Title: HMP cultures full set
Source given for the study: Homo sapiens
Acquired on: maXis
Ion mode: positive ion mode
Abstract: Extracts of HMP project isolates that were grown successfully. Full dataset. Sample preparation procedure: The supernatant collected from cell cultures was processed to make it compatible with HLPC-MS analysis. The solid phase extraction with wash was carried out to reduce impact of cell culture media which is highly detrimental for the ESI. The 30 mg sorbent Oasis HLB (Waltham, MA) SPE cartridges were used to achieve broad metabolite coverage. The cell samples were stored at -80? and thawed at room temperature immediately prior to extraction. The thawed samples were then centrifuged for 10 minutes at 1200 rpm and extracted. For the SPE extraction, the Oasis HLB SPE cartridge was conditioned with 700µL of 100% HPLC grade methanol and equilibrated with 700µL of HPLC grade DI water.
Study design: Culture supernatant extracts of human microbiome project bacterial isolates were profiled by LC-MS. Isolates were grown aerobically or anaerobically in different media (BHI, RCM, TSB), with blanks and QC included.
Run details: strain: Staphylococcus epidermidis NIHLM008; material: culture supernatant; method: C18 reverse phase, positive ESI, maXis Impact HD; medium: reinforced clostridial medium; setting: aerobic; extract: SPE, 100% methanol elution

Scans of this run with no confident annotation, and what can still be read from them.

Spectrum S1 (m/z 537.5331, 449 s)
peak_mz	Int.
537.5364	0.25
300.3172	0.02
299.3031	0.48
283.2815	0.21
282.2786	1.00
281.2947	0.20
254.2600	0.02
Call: [M+H]+ of C34H68N2O2; a weak lead is N-[2-(hexadecanoylamino)ethyl]hexadecanamide, CCCCCCCCCCCCCCCC(=O)NCCNC(=O)CCCCCCCCCCCCCCC or something close to it. Likely class: Fatty Acyls.
Annotated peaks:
m/z 281.2947 C18H37N2+
m/z 282.2786 C18H36NO+
m/z 299.3031 C18H39N2O+
m/z 537.5364 C34H69N2O2+ precursor
Chance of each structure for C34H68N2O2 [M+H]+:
N-[2-(hexadecanoylamino)ethyl]hexadecanamide, CCCCCCCCCCCCCCCC(=O)NCCNC(=O)CCCCCCCCCCCCCCC (0.67)
none of these (0.33)

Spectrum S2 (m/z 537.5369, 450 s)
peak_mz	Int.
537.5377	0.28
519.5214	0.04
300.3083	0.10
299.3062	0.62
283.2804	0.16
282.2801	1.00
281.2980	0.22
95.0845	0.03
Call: [M+H]+ of C34H68N2O2; a weak lead is N-[2-(hexadecanoylamino)ethyl]hexadecanamide, CCCCCCCCCCCCCCCC(=O)NCCNC(=O)CCCCCCCCCCCCCCC or something close to it. Likely class: Fatty Acyls. A better scan would help confirm this.
Annotated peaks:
m/z 282.2801 C18H36NO+
m/z 299.3062 C18H39N2O+
m/z 537.5377 C34H69N2O2+ precursor
Chance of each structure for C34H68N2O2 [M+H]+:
N-[2-(hexadecanoylamino)ethyl]hexadecanamide, CCCCCCCCCCCCCCCC(=O)NCCNC(=O)CCCCCCCCCCCCCCC (0.63)
none of these (0.37)

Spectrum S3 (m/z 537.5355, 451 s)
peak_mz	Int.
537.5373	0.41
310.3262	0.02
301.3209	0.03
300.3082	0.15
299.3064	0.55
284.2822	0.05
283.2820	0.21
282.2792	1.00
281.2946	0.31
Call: [M+H]+ of C34H68N2O2; a weak lead is N-[2-(hexadecanoylamino)ethyl]hexadecanamide, CCCCCCCCCCCCCCCC(=O)NCCNC(=O)CCCCCCCCCCCCCCC or something close to it. Likely class: Fatty Acyls.
Annotated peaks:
m/z 281.2946 C18H37N2+
m/z 282.2792 C18H36NO+
m/z 299.3064 C18H39N2O+
m/z 537.5373 C34H69N2O2+ precursor
Chance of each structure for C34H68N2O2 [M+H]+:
N-[2-(hexadecanoylamino)ethyl]hexadecanamide, CCCCCCCCCCCCCCCC(=O)NCCNC(=O)CCCCCCCCCCCCCCC (0.68)
none of these (0.32)

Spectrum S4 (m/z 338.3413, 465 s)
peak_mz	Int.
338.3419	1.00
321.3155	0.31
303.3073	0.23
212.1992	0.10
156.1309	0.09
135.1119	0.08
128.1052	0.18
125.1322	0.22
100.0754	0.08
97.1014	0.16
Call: Likely the lipid FA 22:1 amide (C22H43NO, [M+H]+).

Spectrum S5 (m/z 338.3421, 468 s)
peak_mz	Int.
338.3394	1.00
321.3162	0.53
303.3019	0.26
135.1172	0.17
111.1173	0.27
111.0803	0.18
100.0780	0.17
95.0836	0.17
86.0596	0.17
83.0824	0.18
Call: A weak lead: FA 22:1 amide, C22H43NO, [M+H]+.
Annotated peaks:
m/z 86.0596 C4H8NO+
m/z 111.0803 C7H11O+
m/z 111.1173 C8H15+
m/z 135.1172 C10H15+
m/z 303.3019 C22H39+ loss of H2O + NH3
m/z 321.3162 C22H41O+ loss of NH3
m/z 338.3394 C22H44NO+ precursor

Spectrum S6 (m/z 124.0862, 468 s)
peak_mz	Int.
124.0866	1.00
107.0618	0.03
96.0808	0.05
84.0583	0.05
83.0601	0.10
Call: Ion formula C6H10N3+; adduct and structure open.

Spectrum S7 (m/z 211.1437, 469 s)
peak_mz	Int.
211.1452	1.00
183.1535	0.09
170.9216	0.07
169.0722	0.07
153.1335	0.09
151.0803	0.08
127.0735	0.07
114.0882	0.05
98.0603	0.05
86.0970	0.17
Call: Low-mass fragments fit 98.0603 C5H8NO+, 86.0970 C5H12N+.

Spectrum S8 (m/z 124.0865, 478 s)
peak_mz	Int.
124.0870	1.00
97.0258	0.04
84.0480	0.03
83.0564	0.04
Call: Best ion formula, uncertain: C6H10N3+.

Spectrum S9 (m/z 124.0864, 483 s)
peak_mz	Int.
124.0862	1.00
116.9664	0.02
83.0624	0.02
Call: Ion formula C6H10N3+; adduct and structure open. A better scan would help confirm this.

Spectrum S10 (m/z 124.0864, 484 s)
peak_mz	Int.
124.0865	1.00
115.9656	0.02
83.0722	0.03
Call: Likely formula C6H9N3 ([M+H]+, ion C6H10N3+). A better scan would help confirm this.
Chance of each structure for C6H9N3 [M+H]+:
3,3'-Iminobispropanenitrile, N#CCCNCCC#N (0.39)
2,5-dimethylpyrimidin-4-amine, Cc1ncc(C)c(N)n1 (0.13)
2-(1-methyl-4,5-dihydroimidazol-4-yl)acetonitrile, CN1C=NC(CC#N)C1 (0.03)
none of these (0.45)

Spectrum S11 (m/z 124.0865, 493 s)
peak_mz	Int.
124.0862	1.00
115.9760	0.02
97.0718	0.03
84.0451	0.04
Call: Best ion formula, uncertain: C6H10N3+.

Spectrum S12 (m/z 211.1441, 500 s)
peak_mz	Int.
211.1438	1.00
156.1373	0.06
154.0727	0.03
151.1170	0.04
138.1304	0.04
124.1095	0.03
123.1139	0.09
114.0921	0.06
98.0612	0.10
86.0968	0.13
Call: [M+H]+ of C11H18N2O2; a weak lead is Cyclo(proline-leucine), CC(C)CC1NC(=O)C2CCCN2C1=O or something close to it.

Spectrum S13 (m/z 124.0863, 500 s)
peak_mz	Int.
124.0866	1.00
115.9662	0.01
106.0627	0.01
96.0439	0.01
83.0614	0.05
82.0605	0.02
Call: Ion formula C6H10N3+; adduct and structure open. A better scan would help confirm this.

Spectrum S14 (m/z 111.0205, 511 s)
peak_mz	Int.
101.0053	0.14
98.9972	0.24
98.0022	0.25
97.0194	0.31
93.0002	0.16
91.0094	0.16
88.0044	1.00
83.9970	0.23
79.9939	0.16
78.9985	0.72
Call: Best ion formula, uncertain: C2H8O3P+. A better scan would help confirm this. Some main peaks are unassigned, so the spectrum may be mixed.

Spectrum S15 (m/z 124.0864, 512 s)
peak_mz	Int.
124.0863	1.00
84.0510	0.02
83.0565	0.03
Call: Ion formula C6H10N3+; adduct and structure open. A better scan would help confirm this.

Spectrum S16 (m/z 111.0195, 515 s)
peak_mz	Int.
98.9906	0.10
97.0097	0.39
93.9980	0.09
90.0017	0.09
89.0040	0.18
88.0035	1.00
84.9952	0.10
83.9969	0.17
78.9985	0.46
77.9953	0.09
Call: Best ion formula, uncertain: C2H8O3P+. A better scan would help confirm this. Some main peaks are unassigned, so the spectrum may be mixed.

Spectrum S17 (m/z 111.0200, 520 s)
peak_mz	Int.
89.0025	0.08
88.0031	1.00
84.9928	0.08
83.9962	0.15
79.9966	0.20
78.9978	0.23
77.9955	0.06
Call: Best ion formula, uncertain: C2H8O3P+. A better scan would help confirm this. Some main peaks are unassigned, so the spectrum may be mixed.

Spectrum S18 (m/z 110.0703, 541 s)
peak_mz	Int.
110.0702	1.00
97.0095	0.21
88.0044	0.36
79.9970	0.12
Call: Ion formula C5H8N3+; adduct and structure open. A better scan would help confirm this.

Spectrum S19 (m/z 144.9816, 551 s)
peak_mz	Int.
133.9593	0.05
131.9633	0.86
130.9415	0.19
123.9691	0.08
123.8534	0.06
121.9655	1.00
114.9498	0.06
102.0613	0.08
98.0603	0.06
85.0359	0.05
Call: Likely inorganic or metal-containing ion.

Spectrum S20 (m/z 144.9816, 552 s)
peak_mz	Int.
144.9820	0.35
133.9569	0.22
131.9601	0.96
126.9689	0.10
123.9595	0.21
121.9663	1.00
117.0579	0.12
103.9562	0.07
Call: Likely inorganic or metal-containing ion.

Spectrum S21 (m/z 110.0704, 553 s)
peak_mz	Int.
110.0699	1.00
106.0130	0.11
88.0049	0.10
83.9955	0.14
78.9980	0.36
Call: Ion formula C5H8N3+; adduct and structure open. A better scan would help confirm this.

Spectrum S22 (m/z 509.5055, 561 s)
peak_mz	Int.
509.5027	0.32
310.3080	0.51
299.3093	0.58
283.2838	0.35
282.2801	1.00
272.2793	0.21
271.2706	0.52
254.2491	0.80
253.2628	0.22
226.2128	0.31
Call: Ion formula C32H65N2O2+; adduct and structure open. A better scan would help confirm this.

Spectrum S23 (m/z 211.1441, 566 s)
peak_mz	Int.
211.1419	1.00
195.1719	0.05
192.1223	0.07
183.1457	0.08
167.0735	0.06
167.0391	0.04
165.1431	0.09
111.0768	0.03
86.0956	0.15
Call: Likely formula C11H18N2O2 ([M+H]+, ion C11H19N2O2+).

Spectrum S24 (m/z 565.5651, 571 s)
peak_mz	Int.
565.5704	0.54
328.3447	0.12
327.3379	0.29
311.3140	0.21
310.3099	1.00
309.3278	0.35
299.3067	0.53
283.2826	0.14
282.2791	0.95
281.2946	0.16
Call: Ranked ion formulas (unconfirmed): C36H73N2O2+ 0.26.

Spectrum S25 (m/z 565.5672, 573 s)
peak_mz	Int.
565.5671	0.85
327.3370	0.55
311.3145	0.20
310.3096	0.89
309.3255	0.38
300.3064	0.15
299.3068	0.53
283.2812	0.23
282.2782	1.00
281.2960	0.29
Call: [M+H]+ of C36H72N2O2; probably N-[2-(hexadecanoylamino)ethyl]octadecanamide, CCCCCCCCCCCCCCCCCC(=O)NCCNC(=O)CCCCCCCCCCCCCCC or a near isomer. Likely class: Fatty Acyls.
Annotated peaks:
m/z 281.2960 C18H37N2+
m/z 282.2782 C18H36NO+
m/z 299.3068 C18H39N2O+
m/z 309.3255 C20H41N2+
m/z 310.3096 C20H40NO+
m/z 327.3370 C20H43N2O+
m/z 565.5671 C36H73N2O2+ precursor
Chance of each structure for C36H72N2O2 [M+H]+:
N-[2-(hexadecanoylamino)ethyl]octadecanamide, CCCCCCCCCCCCCCCCCC(=O)NCCNC(=O)CCCCCCCCCCCCCCC (0.73)
none of these (0.27)

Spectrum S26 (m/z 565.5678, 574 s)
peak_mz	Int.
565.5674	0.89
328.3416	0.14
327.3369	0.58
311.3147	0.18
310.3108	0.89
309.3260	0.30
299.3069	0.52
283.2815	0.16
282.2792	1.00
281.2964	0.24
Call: [M+H]+ of C36H72N2O2; probably N-[2-(hexadecanoylamino)ethyl]octadecanamide, CCCCCCCCCCCCCCCCCC(=O)NCCNC(=O)CCCCCCCCCCCCCCC or a near isomer. Likely class: Fatty Acyls.
Annotated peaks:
m/z 282.2792 C18H36NO+
m/z 309.3260 C20H41N2+
m/z 310.3108 C20H40NO+
m/z 327.3369 C20H43N2O+
m/z 565.5674 C36H73N2O2+ precursor
Chance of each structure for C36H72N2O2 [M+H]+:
N-[2-(hexadecanoylamino)ethyl]octadecanamide, CCCCCCCCCCCCCCCCCC(=O)NCCNC(=O)CCCCCCCCCCCCCCC (0.73)
none of these (0.27)

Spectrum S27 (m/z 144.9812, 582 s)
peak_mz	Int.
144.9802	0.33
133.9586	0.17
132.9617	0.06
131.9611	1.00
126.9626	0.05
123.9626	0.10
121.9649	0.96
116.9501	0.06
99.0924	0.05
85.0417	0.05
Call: Best ion formula, uncertain: C2H7ClO3P+. A better scan would help confirm this. Some main peaks are unassigned, so the spectrum may be mixed.

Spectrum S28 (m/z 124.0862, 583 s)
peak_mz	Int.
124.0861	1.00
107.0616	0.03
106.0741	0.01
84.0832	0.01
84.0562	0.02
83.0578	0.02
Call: Ion formula C6H10N3+; adduct and structure open. A better scan would help confirm this.

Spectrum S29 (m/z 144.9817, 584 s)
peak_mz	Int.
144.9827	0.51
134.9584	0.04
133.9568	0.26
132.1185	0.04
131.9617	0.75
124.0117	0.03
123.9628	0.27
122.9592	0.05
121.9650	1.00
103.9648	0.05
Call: Likely inorganic or metal-containing ion.

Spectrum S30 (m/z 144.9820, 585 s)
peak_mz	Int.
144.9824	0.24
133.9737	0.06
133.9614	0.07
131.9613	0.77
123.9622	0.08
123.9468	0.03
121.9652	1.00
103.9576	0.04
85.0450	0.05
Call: Likely inorganic or metal-containing ion.

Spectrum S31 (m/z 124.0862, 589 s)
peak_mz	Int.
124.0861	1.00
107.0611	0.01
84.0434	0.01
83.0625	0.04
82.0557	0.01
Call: Best ion formula, uncertain: C6H10N3+.

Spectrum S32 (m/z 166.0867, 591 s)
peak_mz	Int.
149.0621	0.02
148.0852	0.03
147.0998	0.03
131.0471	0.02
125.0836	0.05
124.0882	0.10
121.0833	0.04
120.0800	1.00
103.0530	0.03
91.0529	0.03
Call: Tentatively Phenylalanine, NC(Cc1ccccc1)C(=O)O (C9H11NO2, [M+H]+). Likely class: Carboxylic acids and derivatives.
Chance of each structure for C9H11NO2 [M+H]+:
Phenylalanine, NC(Cc1ccccc1)C(=O)O (0.67)
none of these (0.33)

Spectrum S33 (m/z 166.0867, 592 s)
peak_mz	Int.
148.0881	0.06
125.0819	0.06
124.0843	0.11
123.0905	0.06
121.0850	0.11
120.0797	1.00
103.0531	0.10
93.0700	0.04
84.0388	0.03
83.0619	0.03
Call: Likely Phenylalanine, NC(Cc1ccccc1)C(=O)O (C9H11NO2, [M+H]+). Likely class: Carboxylic acids and derivatives. A better scan would help confirm this.
Annotated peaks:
m/z 103.0531 C8H7+ loss of CH5NO2
Chance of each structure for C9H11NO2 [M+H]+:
Phenylalanine, NC(Cc1ccccc1)C(=O)O (0.82)
none of these (0.18)

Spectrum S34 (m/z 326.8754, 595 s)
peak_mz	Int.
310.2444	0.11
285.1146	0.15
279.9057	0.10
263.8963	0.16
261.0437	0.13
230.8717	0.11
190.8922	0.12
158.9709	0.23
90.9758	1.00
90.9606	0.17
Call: Reads as salt cluster ion (C2H4O4Cl2F3Na3K+). A better scan would help confirm this.
